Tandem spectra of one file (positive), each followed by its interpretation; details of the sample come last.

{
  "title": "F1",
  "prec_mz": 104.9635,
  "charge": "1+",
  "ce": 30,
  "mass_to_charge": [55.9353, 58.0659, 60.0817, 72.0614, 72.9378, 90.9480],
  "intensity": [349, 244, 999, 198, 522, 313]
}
Likely iron adduct ion: FeCH5O2+. RT 378 s.

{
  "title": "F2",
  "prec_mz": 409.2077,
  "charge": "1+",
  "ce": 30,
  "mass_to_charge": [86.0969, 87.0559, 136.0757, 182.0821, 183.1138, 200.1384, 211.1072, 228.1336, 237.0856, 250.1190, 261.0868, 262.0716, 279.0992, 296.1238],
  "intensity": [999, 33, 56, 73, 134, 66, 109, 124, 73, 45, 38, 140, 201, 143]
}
[M+H]+ of C19H28N4O6; a weak lead is Ile-Asn-Tyr, CCC(C)C(N)C(=O)NC(CC(N)=O)C(=O)NC(Cc1ccc(O)cc1)C(=O)O or something close to it. Class: Polypeptides. RT 380 s.
Ranked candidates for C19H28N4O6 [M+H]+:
  Ile-Asn-Tyr, CCC(C)C(N)C(=O)NC(CC(N)=O)C(=O)NC(Cc1ccc(O)cc1)C(=O)O, p=0.17
  Leu-Asn-Tyr, CC(C)CC(N)C(=O)NC(CC(N)=O)C(=O)NC(Cc1ccc(O)cc1)C(=O)O, p=0.14
  none of these, p=0.69
Annotated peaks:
  86.0969 C5H12N+
  136.0757 C8H10NO+
  182.0821 C9H12NO3+
  183.1138 C9H15N2O2+
  250.1190 C12H16N3O3+ (loss of C7H13NO3)
  262.0716 C13H12NO5+ (loss of C6H17N3O)
  279.0992 C13H15N2O5+ (loss of C6H14N2O)

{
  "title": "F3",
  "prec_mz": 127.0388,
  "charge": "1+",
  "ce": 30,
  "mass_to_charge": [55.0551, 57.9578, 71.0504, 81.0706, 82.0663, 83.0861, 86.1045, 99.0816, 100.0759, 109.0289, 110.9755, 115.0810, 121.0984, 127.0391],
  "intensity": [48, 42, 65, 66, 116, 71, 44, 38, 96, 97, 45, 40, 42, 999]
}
Best ion formula, uncertain: C6H7O3+. RT 379 s.

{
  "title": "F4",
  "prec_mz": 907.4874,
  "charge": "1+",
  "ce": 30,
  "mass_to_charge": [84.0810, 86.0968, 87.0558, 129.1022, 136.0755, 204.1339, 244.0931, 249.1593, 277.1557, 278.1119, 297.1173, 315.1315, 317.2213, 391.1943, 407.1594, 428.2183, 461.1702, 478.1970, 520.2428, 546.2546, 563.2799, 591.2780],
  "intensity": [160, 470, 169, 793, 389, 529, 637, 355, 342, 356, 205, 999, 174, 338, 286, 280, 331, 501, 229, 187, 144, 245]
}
Low-mass fragments fit 129.1022 C6H13N2O+, 87.0558 C3H7N2O+, 86.0968 C5H12N+, 84.0810 C5H10N+. RT 378 s.

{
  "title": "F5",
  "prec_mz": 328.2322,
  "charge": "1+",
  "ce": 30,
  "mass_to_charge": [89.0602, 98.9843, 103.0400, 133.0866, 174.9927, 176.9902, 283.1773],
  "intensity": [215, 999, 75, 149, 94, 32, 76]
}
Best ion formula, uncertain: C14H34NO7+. Some main peaks are unassigned, so the spectrum may be mixed. RT 377 s.

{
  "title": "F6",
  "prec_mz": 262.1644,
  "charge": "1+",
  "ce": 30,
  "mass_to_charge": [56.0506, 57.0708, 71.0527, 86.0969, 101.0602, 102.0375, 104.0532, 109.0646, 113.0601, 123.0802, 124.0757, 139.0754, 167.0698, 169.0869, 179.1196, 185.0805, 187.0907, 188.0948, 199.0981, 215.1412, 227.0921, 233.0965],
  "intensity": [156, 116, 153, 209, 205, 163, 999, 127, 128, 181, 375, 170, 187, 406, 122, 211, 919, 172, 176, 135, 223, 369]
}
Best ion formula, uncertain: C12H24NO5+. A better scan would help confirm this. RT 379 s.

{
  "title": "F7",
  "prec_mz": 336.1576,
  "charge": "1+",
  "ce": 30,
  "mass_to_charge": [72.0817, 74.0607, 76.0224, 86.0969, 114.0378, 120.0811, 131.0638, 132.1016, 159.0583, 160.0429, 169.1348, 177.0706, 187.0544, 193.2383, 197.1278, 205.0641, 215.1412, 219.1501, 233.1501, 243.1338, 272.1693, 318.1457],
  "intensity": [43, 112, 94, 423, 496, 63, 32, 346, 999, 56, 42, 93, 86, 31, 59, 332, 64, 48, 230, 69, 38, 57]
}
Low-mass fragments fit 120.0811 C8H10N+, 86.0969 C5H12N+, 74.0607 C3H8NO+. RT 380 s.

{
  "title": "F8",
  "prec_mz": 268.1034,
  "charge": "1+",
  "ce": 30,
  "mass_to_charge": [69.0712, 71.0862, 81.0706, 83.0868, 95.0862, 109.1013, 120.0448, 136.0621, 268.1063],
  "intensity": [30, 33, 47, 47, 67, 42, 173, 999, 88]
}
Likely Adenosine, Nc1ncnc2c1ncn2C1OC(CO)C(O)C1O or a close isomer (C10H13N5O4, [M+H]+). Class: Purine nucleosides. RT 379 s.
Ranked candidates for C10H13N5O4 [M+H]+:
  Adenosine, Nc1ncnc2c1ncn2C1OC(CO)C(O)C1O, p=0.39
  none of these, p=0.61
Annotated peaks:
  81.0706 C6H9+ (loss of C4H5N5O4)
  83.0868 C6H11+ (loss of C4H3N5O4)
  95.0862 C7H11+ (loss of C3H3N5O4)
  120.0448 C7H6NO+ (loss of C3H8N4O3)
  136.0621 C5H6N5+ (loss of C5H8O4)
  268.1063 C10H14N5O4+ precursor

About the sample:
Organism: Homo sapiens
MS platform: Agilent 6545 QTOF
Extract: 80% methanol
Genotype: KDM2B knockdown (shKDM2B)
Material: breast cancer cells
Strain: MDA-MB-231
Sample: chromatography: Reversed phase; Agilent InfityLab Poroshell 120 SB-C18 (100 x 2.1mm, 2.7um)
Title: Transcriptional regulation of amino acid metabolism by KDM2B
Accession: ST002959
